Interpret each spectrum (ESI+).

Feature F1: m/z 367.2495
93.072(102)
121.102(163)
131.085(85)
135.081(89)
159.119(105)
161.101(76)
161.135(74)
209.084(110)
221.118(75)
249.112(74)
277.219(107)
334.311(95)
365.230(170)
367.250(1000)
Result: Ion formula probably C21H35O5+. Confidence 0.66. Elutes at 329 s.
Fragment ions: 367.250 C21H35O5+ (precursor); 277.219 C18H29O2+; 221.118 C13H17O3+; 209.084 C11H13O4+; 161.135 C12H17+; 159.119 C12H15+; 135.081 C9H11O+; 131.085 C10H11+; 121.102 C9H13+; 93.072 C7H9+
Chance of each structure for C21H34O5 [M+H]+: Cortolone, CC12CCC(O)CC1CCC1C2C(=O)CC2(C)C1CCC2(O)C(O)CO 27%; something else 73%

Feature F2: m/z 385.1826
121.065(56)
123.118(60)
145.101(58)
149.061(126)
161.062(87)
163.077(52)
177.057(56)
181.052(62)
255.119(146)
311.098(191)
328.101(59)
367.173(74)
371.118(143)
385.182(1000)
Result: Losses from the precursor: H2O to 367.173. By mass alone: 123.118 C9H15+. Elutes at 252 s.

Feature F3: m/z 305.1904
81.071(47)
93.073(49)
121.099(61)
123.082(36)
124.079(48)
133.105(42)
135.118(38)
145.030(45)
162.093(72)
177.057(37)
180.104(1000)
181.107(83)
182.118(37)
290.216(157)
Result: Formula candidates: C14H29N2O3S+ 0.11. Elutes at 263 s.

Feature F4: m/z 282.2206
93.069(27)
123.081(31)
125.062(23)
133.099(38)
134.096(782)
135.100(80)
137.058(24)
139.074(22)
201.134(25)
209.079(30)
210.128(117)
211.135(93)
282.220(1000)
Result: [M+H]+ of C20H27N; best candidate, uncertain: N-phenyl-4-(2,4,4-trimethylpentan-2-yl)aniline, CC(C)(C)CC(C)(C)c1ccc(Nc2ccccc2)cc1. Likely class: Benzene and substituted derivatives. Confidence 0.56. Elutes at 495 s.
Fragment ions: 282.220 C20H28N+ (precursor); 210.128 C15H16N+; 134.096 C9H12N+
Chance of each structure for C20H27N [M+H]+: N-phenyl-4-(2,4,4-trimethylpentan-2-yl)aniline, CC(C)(C)CC(C)(C)c1ccc(Nc2ccccc2)cc1 56%; DBDPA, CC(C)(C)c1ccc(Nc2ccc(C(C)(C)C)cc2)cc1 10%; 4-(2-methylheptan-2-yl)-N-phenylaniline, CCCCCC(C)(C)c1ccc(Nc2ccccc2)cc1 6%; something else 28%

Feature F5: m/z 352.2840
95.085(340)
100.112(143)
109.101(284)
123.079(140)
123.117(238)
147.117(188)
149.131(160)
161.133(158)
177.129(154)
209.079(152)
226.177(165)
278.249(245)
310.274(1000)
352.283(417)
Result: Ion formula probably C21H38NO3+. Another ion of the same compound would help confirm this. Confidence 0.89. Elutes at 480 s.
Fragment ions: 352.283 C21H38NO3+ (precursor); 310.274 C19H36NO2+; 278.249 C18H32NO+; 177.129 C12H17O+; 161.133 C12H17+; 147.117 C11H15+; 123.117 C9H15+; 109.101 C8H13+; 100.112 C6H14N+; 95.085 C7H11+

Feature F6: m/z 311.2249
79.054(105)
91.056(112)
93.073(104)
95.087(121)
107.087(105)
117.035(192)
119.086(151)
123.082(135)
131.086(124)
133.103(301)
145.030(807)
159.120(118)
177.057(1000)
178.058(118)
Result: Ion formula probably C18H31O4+. A better scan would help confirm this. Elutes at 284 s.

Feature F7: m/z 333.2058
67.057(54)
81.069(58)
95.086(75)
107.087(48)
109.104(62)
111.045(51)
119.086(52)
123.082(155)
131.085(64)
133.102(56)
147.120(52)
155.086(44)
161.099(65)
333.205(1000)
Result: Ion formula probably C20H29O4+. Confidence 0.76. Elutes at 387 s.
Fragment ions: 333.205 C20H29O4+ (precursor); 161.099 C11H13O+; 155.086 C12H11+; 133.102 C10H13+; 131.085 C10H11+; 123.082 C8H11O+; 119.086 C9H11+; 111.045 C6H7O2+; 109.104 C8H13+; 107.087 C8H11+; 95.086 C7H11+; 81.069 C6H9+

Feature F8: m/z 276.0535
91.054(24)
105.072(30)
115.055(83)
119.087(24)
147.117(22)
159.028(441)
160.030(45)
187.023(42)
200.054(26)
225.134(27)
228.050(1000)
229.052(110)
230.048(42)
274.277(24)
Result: Likely formula C14H13NOS2 ([M+H]+, ion C14H14NOS2+). Confidence 0.72. Elutes at 337 s.
Fragment ions: 228.050 C13H10NOS+; 187.023 C11H7OS+; 159.028 C10H7S+; 115.055 C9H7+

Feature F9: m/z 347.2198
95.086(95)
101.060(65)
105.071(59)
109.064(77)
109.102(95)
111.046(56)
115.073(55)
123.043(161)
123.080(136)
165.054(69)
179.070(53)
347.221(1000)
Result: Ion formula probably C19H32NaO4+. Another ion of the same compound would help confirm this. Confidence 0.69. Elutes at 439 s.
Fragment ions: 347.221 C19H32NaO4+ (precursor); 123.043 C5H8NaO2+; 111.046 C6H7O2+; 109.102 C8H13+; 105.071 C8H9+; 101.060 C5H9O2+; 95.086 C7H11+

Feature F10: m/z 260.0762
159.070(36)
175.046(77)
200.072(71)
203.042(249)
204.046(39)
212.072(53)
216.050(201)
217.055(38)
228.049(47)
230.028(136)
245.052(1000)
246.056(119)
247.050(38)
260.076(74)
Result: Likely formula C14H13NO2S ([M+H]+, ion C14H14NO2S+). Confidence 0.88. Elutes at 358 s.
Fragment ions: 260.076 C14H14NO2S+ (precursor); 230.028 C12H8NO2S+; 228.049 C13H10NOS+; 216.050 C12H10NOS+; 212.072 C13H10NO2+; 200.072 C12H10NO2+

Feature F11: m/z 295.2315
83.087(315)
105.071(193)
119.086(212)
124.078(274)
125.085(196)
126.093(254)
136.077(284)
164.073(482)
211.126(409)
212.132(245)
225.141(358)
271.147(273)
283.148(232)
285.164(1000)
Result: By mass alone: 83.087 C6H11+. Elutes at 257 s.

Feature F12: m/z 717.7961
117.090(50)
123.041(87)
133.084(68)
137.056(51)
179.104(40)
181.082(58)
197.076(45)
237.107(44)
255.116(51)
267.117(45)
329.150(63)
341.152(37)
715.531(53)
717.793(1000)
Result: Unassigned. Elutes at 558 s.

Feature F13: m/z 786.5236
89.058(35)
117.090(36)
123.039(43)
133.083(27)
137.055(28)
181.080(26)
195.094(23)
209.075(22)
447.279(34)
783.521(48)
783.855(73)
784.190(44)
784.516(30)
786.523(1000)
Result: By mass alone: 89.058 C4H9O2+. Elutes at 563 s.

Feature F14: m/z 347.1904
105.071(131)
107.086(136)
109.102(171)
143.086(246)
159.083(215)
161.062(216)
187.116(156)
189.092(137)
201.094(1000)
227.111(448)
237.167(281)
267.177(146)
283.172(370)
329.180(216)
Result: Likely formula C20H26O5 ([M+H]+, ion C20H27O5+). Confidence 0.76. Elutes at 264 s.
Fragment ions: 329.180 C20H25O4+; 283.172 C19H23O2+; 267.177 C19H23O+; 237.167 C18H21+; 227.111 C15H15O2+; 201.094 C13H13O2+; 189.092 C12H13O2+; 161.062 C10H9O2+; 159.083 C11H11O+; 143.086 C11H11+; 109.102 C8H13+; 107.086 C8H11+; 105.071 C8H9+

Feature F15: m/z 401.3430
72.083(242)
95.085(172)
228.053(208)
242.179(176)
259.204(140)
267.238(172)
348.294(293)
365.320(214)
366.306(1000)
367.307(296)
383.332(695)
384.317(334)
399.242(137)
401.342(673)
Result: Ion formula probably C27H45O2+. Elutes at 279 s.

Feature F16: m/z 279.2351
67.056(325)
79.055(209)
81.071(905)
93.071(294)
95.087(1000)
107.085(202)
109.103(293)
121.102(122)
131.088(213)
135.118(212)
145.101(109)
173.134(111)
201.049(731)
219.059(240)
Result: Probably FA 18:3, C18H30O2, as [M+H]+. Confidence 0.79. Elutes at 309 s.
Fragment ions: 145.101 C11H13+; 135.118 C10H15+; 131.088 C10H11+; 121.102 C9H13+; 109.103 C8H13+; 107.085 C8H11+; 95.087 C7H11+; 93.071 C7H9+; 81.071 C6H9+; 79.055 C6H7+; 67.056 C5H7+

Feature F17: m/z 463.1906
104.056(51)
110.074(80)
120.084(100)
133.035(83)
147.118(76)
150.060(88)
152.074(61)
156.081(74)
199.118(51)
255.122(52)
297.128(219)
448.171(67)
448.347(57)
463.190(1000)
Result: Tentatively Diferuloyl putrescine, COc1cc(C=CC(=O)NCCCCNC(=O)C=Cc2ccc(O)c(OC)c2)ccc1O or a related isomer (C24H28N2O6, [M+Na]+). Another ion of the same compound would help confirm this. Confidence 0.60. Elutes at 249 s.
Fragment ions: 463.190 C24H28N2NaO6+ (precursor); 147.118 C11H15+

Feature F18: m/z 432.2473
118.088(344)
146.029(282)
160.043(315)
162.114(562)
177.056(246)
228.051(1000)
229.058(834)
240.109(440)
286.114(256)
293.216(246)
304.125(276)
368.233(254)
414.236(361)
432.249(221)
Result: Likely formula C21H37NO6S ([M+H]+, ion C21H38NO6S+). Confidence 0.71. Elutes at 274 s.
Fragment ions: 432.249 C21H38NO6S+ (precursor); 414.236 C21H36NO5S+; 304.125 C13H22NO5S+; 286.114 C13H20NO4S+; 240.109 C12H18NO2S+; 177.056 C10H9O3+; 162.114 C7H16NO3+; 160.043 C6H10NO2S+; 146.029 C5H8NO2S+; 118.088 C5H12NO2+

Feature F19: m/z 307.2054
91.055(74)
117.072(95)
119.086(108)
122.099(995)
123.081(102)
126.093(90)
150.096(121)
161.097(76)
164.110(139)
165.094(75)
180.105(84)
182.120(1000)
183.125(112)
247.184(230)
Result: Ion formula probably C17H27N2O3+. Confidence 0.51. Elutes at 272 s.
Fragment ions: 247.184 C15H23N2O+; 182.120 C10H16NO2+; 180.105 C10H14NO2+; 165.094 C10H13O2+; 164.110 C10H14NO+; 161.097 C11H13O+; 126.093 C7H12NO+; 123.081 C8H11O+; 122.099 C8H12N+; 119.086 C9H11+; 117.072 C9H9+; 91.055 C7H7+

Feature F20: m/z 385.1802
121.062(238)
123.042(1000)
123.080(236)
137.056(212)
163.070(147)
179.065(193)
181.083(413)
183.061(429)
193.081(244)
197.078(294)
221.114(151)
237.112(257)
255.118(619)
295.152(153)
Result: Ion formula probably C17H30NaO8+. Confidence 0.60. Elutes at 577 s.
Fragment ions: 295.152 C14H24NaO5+; 237.112 C11H18NaO4+; 221.114 C11H18NaO3+; 197.078 C8H14NaO4+; 181.083 C8H14NaO3+; 123.042 C5H8NaO2+; 121.062 C6H10NaO+

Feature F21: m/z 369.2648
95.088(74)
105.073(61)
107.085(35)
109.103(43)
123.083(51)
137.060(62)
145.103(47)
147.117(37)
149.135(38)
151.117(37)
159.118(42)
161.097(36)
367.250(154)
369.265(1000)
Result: Ion formula probably C21H37O5+. Confidence 0.84. Elutes at 327 s.
Fragment ions: 369.265 C21H37O5+ (precursor); 161.097 C11H13O+; 159.118 C12H15+; 149.135 C11H17+; 147.117 C11H15+; 145.103 C11H13+; 137.060 C8H9O2+; 123.083 C8H11O+; 109.103 C8H13+; 107.085 C8H11+; 95.088 C7H11+
Chance of each structure for C21H36O5 [M+H]+: Beta-Cortol, CC12CCC(O)CC1CCC1C2C(O)CC2(C)C1CCC2(O)C(O)CO 28%; CC12CCC(O)CC1CCC1C2CC(O)C2(C)C1CCC2(O)C(O)CO 12%; CC12CCC(O)CC1C(O)CC1C2CCC2(C)C1CCC2(O)C(O)CO 6%; something else 54%

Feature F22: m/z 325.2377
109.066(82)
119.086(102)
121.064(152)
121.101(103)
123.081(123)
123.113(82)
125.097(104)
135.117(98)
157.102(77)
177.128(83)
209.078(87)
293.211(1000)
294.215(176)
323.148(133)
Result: Ion formula probably C19H33O4+. Confidence 0.53. Elutes at 424 s.
Fragment ions: 293.211 C18H29O3+; 177.128 C12H17O+; 157.102 C12H13+; 135.117 C10H15+; 125.097 C8H13O+; 123.081 C8H11O+; 121.101 C9H13+; 121.064 C8H9O+; 119.086 C9H11+; 109.066 C7H9O+

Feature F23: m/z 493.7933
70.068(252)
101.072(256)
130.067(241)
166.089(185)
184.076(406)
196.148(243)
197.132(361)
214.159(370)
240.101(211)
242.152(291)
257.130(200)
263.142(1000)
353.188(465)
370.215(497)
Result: By mass alone: 101.072 C4H9N2O+. Elutes at 262 s.

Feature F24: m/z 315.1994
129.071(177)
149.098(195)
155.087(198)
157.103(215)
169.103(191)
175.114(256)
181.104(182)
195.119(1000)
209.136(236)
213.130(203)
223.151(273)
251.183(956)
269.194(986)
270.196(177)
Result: Likely formula C20H26O3 ([M+H]+, ion C20H27O3+). Likely class: Prenol lipids. Confidence 0.83. Elutes at 287 s.
Fragment ions: 269.194 C19H25O+; 251.183 C19H23+; 223.151 C17H19+; 213.130 C15H17O+; 209.136 C16H17+; 195.119 C15H15+; 181.104 C14H13+; 175.114 C12H15O+; 169.103 C13H13+; 157.103 C12H13+; 155.087 C12H11+; 149.098 C10H13O+; 129.071 C10H9+

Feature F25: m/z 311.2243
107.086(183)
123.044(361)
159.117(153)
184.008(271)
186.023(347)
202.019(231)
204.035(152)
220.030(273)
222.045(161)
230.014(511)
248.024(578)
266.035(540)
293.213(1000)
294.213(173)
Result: Ion formula probably C18H31O4+. Much of the strong signal is not assigned to this ion. Elutes at 372 s.

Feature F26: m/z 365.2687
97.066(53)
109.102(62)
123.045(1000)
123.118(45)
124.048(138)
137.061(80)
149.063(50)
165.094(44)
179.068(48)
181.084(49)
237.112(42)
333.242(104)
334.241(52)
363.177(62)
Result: Ion formula probably C22H37O4+. A better scan would help confirm this. Confidence 0.90. Elutes at 444 s.
Fragment ions: 333.242 C21H33O3+; 237.112 C13H17O4+; 137.061 C8H9O2+; 123.118 C9H15+; 123.045 C7H7O2+; 109.102 C8H13+; 97.066 C6H9O+

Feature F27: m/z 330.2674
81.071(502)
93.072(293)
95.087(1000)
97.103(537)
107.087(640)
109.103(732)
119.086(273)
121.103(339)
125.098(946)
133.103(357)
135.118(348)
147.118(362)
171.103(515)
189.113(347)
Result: Ion formula probably C18H36NO4+. A better scan would help confirm this. Confidence 0.76. Elutes at 343 s.
Fragment ions: 189.113 C9H17O4+; 171.103 C9H15O3+; 147.118 C11H15+; 135.118 C10H15+; 133.103 C10H13+; 125.098 C8H13O+; 121.103 C9H13+; 119.086 C9H11+; 109.103 C8H13+; 107.087 C8H11+; 97.103 C7H13+; 95.087 C7H11+; 93.072 C7H9+; 81.071 C6H9+

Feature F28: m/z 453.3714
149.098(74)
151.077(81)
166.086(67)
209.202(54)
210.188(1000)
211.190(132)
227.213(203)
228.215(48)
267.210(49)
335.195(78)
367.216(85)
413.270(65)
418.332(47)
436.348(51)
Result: Formula candidates: C26H49N2O4+ 0.84. Under C26H49N2O4+: peaks explained: 436.348 C26H46NO4+, 418.332 C26H44NO3+, 267.210 C15H27N2O2+, 227.213 C13H27N2O+, 210.188 C13H24NO+, 209.202 C13H25N2+, 166.086 C9H12NO2+, 151.077 C9H11O2+, 149.098 C10H13O+. Elutes at 349 s.

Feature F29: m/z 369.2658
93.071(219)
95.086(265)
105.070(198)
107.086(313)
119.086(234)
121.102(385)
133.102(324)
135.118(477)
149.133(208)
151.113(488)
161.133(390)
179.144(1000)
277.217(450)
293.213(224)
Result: The ion is C21H37O5+. A better scan would help confirm this. Confidence 0.94. Elutes at 381 s.
Fragment ions: 293.213 C18H29O3+; 277.217 C18H29O2+; 179.144 C12H19O+; 161.133 C12H17+; 151.113 C10H15O+; 149.133 C11H17+; 135.118 C10H15+; 133.102 C10H13+; 121.102 C9H13+; 119.086 C9H11+; 107.086 C8H11+; 105.070 C8H9+; 95.086 C7H11+; 93.071 C7H9+

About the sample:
Sample origin: Mus musculus
Acquired on: maXis
Preparation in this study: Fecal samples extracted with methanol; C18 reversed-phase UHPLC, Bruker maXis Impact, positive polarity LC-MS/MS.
Material: feces
Method: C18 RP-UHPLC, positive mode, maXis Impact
Extract: methanol
Dataset: SEED Mouse Fecal
Tags: mouse, fecal, SEED
Repository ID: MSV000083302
